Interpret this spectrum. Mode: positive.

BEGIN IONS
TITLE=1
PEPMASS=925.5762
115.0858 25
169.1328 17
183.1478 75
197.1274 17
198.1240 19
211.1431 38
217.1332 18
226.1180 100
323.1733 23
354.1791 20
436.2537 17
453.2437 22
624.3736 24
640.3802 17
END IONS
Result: Small ions: 115.0858 C5H11N2O+. Observed at 300 s.

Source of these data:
Species: Homo sapiens
Instrument: maXis
This injection: method: positive ESI, C18 RP-UPLC, maXis Impact, 10 uL injection; clinical group: healthy; material: breast milk; extract: methanol-water (4:1)
Accession: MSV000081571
